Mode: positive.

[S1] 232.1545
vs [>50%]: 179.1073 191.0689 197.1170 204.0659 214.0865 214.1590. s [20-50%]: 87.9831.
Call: Ion formula probably C11H22NO4+. Retention 240 s.

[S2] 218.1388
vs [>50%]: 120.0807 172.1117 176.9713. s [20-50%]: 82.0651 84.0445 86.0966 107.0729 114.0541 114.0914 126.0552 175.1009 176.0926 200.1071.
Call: Ion formula probably C10H20NO4+. Estimated probability 0.84. Retention 143 s.
Peaks: m/z 176.0926 C7H14NO4+ (loss of C3H6); m/z 120.0807 C8H10N+ (loss of C2H10O4); m/z 114.0914 C6H12NO+; m/z 114.0541 C5H8NO2+; m/z 107.0729 C7H9N+•; m/z 86.0966 C5H12N+; m/z 84.0445 C4H6NO+; m/z 82.0651 C5H8N+

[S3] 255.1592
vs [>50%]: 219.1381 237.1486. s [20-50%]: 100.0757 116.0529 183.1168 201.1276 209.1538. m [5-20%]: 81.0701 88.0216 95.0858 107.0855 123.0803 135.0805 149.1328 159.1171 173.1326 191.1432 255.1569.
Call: C14H23O4+; most likely C14H22O4 as [M+H]+. No structure assigned. Estimated probability 0.79. Retention 436 s.
Peaks: m/z 255.1569 C14H23O4+ (precursor); m/z 237.1486 C14H21O3+ (loss of H2O); m/z 219.1381 C14H19O2+ (loss of 2 H2O); m/z 209.1538 C13H21O2+ (loss of CH2O2); m/z 201.1276 C14H17O+ (loss of 3 H2O); m/z 191.1432 C13H19O+ (loss of CH2O2 + H2O); m/z 183.1168 C14H15+ (loss of H8O4); m/z 173.1326 C13H17+ (loss of CH6O4); m/z 159.1171 C12H15+ (loss of C2H8O4); m/z 149.1328 C11H17+; m/z 135.0805 C9H11O+; m/z 123.0803 C8H11O+; m/z 107.0855 C8H11+; m/z 95.0858 C7H11+; m/z 81.0701 C6H9+

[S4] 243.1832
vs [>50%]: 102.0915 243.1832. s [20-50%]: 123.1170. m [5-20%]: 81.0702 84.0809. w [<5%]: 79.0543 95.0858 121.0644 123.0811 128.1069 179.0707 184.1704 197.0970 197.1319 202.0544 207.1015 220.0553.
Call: By mass alone: 123.1170 C9H15+, 102.0915 C5H12NO+, 84.0809 C5H10N+, 81.0702 C6H9+. Retention 167 s.

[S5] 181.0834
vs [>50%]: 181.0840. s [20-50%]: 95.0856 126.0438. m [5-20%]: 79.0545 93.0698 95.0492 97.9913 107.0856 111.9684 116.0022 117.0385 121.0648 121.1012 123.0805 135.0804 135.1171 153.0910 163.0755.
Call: Ion formula probably C8H14NaO3+. This spectrum alone may not be enough to confirm it. Estimated probability 0.72. Retention 253 s.
Peaks: m/z 181.0840 C8H14NaO3+ (precursor); m/z 123.0805 C8H11O+ (loss of H3NaO2); m/z 121.0648 C8H9O+ (loss of H5NaO2); m/z 107.0856 C8H11+ (loss of H3NaO3); m/z 95.0856 C7H11+ (loss of CH3NaO3); m/z 95.0492 C6H7O+ (loss of C2H7NaO2); m/z 93.0698 C7H9+ (loss of CH5NaO3); m/z 79.0545 C6H7+

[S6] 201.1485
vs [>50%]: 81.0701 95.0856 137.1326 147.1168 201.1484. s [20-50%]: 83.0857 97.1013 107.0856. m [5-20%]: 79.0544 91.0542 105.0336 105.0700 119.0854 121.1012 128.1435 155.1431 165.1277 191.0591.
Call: C11H21O3+; most likely C11H20O3 as [M+H]+. No structure assigned. Estimated probability 0.88. Retention 438 s.
Peaks: m/z 201.1484 C11H21O3+ (precursor); m/z 165.1277 C11H17O+ (loss of 2 H2O); m/z 155.1431 C10H19O+ (loss of CH2O2); m/z 147.1168 C11H15+ (loss of 3 H2O); m/z 137.1326 C10H17+ (loss of CH2O2 + H2O); m/z 121.1012 C9H13+ (loss of C2H8O3); m/z 119.0854 C9H11+ (loss of C2H10O3); m/z 107.0856 C8H11+ (loss of C3H10O3); m/z 105.0700 C8H9+ (loss of C3H12O3); m/z 97.1013 C7H13+; m/z 95.0856 C7H11+; m/z 91.0542 C7H7+; m/z 83.0857 C6H11+; m/z 81.0701 C6H9+; m/z 79.0544 C6H7+
Ranked candidates for C11H20O3 [M+H]+: 9-acetyl pelargonic acid, CC(=O)CCCCCCCCC(=O)O 0.15; other 0.85

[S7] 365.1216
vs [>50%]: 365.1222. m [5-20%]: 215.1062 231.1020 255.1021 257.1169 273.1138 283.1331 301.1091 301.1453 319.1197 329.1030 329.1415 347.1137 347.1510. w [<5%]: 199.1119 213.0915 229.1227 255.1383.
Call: Ion formula probably C18H21O8+. Estimated probability 0.85. Retention 241 s.
Peaks: m/z 365.1222 C18H21O8+ (precursor); m/z 347.1137 C18H19O7+ (loss of H2O); m/z 329.1030 C18H17O6+ (loss of 2 H2O); m/z 257.1169 C16H17O3+; m/z 255.1021 C16H15O3+; m/z 231.1020 C14H15O3+; m/z 229.1227 C15H17O2+; m/z 215.1062 C14H15O2+; m/z 213.0915 C14H13O2+; m/z 199.1119 C14H15O+

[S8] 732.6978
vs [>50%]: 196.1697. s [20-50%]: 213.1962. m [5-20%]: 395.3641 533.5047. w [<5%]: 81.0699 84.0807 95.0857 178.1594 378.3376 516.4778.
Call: Tentative formulas, best first: C46H90N3O3+ 0.46. Retention 675 s.

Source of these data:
Source given for the study: environmental samples
Mass spectrometer: Q Exactive
Study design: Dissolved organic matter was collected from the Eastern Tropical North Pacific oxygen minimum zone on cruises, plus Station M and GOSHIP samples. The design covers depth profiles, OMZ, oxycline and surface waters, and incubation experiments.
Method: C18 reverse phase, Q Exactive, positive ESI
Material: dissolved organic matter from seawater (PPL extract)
Extract: solid phase extraction (PPL), methanol
Project: Lab ETNP 2017 and 2018
